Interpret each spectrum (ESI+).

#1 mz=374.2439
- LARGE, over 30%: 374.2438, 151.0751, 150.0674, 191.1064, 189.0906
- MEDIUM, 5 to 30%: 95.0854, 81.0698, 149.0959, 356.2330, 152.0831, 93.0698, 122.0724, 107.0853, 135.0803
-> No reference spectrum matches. Ranked ion formulas (unconfirmed): C21H32N3O3+, score 0.52. Top candidate: [M+H]+ of C21H31N3O3. Assuming C21H32N3O3+: peaks explained: 191.1064 C12H15O2+, 151.0751 C9H11O2+. Precursor loses H2O to 356.2330. RT 7.3 min.

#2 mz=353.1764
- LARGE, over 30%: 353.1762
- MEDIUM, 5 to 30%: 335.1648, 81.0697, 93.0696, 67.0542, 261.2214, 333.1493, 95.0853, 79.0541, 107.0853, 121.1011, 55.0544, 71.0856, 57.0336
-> Best ion formula, uncertain: C20H22FN4O+. This scan alone may not settle the call. RT 7.3 min.

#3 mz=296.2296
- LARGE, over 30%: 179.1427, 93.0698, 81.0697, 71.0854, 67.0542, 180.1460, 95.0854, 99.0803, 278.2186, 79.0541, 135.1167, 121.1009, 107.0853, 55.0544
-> A weak lead: FA 18:3;O, C18H30O3, [M+H]+. What was isolated is the M+1 isotope of that ion. RT 7.3 min.

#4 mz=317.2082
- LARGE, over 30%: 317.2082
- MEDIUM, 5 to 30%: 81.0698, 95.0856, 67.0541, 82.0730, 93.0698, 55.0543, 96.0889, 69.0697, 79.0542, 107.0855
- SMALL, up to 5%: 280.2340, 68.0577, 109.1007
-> A weak lead: FA 18:3;O, C18H30O3, [M+Na]+. This ion alone may not settle the call. RT 7.3 min.

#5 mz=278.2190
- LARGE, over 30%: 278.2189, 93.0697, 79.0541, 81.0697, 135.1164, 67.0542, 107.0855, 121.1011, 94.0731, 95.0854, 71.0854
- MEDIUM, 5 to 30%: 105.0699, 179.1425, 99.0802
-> Composition C18H29O2+; not identified further. What was isolated is the M+1 isotope of that ion. RT 7.3 min.

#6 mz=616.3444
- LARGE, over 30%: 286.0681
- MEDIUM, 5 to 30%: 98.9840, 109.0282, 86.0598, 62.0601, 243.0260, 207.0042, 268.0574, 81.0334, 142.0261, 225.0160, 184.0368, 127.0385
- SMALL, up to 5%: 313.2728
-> Likely formula C27H54NO12P ([M+H]+, ion C27H55NO12P+). RT 7.4 min.
Chance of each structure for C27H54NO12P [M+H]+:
  CCCCCCCCCCCCCCCC(=O)OCC(O)COC1OC(COP(=O)(O)OCCN)C(O)C(O)C1O (in silico), p=17%
  none of these, p=83%

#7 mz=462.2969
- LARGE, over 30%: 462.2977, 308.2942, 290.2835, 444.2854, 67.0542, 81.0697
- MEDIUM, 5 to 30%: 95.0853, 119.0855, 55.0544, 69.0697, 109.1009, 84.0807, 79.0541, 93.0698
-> Likely the lipid LPE O-18:3 (C23H44NO6P, [M+H]+). RT 7.4 min.

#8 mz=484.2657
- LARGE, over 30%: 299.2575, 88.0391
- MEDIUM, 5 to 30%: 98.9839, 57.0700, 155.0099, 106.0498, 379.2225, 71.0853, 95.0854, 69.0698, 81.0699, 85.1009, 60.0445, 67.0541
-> A weak lead: LPS 15:0, C21H42NO9P, [M+H]+. RT 7.4 min.

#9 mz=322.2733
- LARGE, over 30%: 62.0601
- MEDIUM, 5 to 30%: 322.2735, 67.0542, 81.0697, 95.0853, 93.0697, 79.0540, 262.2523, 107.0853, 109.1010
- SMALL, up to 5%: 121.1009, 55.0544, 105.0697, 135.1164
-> A weak lead: NAE 18:3, C20H35NO2, [M+H]+. RT 7.5 min.

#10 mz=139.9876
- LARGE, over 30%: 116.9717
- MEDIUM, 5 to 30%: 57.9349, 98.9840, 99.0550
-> Likely inorganic or metal-containing ion. RT 7.6 min.

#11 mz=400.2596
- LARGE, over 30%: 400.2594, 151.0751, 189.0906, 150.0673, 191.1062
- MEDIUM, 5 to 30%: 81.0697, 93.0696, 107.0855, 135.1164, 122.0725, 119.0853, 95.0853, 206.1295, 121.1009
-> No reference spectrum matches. Ranked ion formulas (unconfirmed): C21H39NO4P+, score 0.64; C23H34N3O3+, score 0.35. Top candidate: [M+H]+ of C21H38NO4P. Fragments with one fitting formula: 135.1164 C10H15+, 119.0853 C9H11+, 107.0855 C8H11+, 93.0696 C7H9+, 81.0697 C6H9+. RT 7.6 min.

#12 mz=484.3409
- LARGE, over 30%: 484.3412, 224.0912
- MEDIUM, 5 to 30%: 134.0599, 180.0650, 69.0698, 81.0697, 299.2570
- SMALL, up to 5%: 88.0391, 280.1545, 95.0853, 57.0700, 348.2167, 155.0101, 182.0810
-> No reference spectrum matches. Ranked ion formulas (unconfirmed): C30H46NO4+, score 0.90. Assuming C30H46NO4+: fragment formulas: 224.0912 C11H14NO4+, 180.0650 C9H10NO3+, 134.0599 C8H8NO+. RT 7.6 min.

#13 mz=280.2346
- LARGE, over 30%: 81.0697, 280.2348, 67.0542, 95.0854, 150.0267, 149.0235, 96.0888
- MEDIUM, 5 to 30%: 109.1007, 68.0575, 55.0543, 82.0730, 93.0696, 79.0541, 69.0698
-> Composition C18H31O2+; not identified further. Likely class: Fatty Acyls. What was isolated is the M+1 isotope of that ion. RT 7.6 min.

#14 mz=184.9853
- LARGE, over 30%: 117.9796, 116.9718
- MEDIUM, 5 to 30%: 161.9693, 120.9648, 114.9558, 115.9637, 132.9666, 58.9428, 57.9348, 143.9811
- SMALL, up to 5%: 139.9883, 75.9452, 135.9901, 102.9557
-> Likely inorganic or metal-containing ion. RT 7.7 min.

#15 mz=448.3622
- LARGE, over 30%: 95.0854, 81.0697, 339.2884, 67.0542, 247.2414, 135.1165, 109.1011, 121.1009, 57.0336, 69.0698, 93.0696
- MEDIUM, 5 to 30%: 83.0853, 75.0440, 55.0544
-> Tentatively Diglyceryl monooleate, CCCCCCCCC=CCCCCCCCC(=O)OCC(O)COCC(O)CO or a related isomer (C24H46O6, [M+NH4]+). RT 7.7 min.
Chance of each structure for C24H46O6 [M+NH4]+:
  Diglyceryl monooleate, CCCCCCCCC=CCCCCCCCC(=O)OCC(O)COCC(O)CO, p=28%
  [2-(2,3-dihydroxypropoxy)-3-hydroxypropyl] octadec-9-enoate, CCCCCCCCC=CCCCCCCCC(=O)OCC(CO)OCC(O)CO, p=9%
  CCCCCCCCC=CCCCCCCCC(=O)OC(CO)COCC(O)CO, p=6%
  none of these, p=57%

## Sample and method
Organism or sample type: Mus musculus
Mass spectrometer: Q Exactive
Extract: 70% methanol
Material: feces
Genotype: wild type
Study: BAAT knockout mouse metabolome
Repository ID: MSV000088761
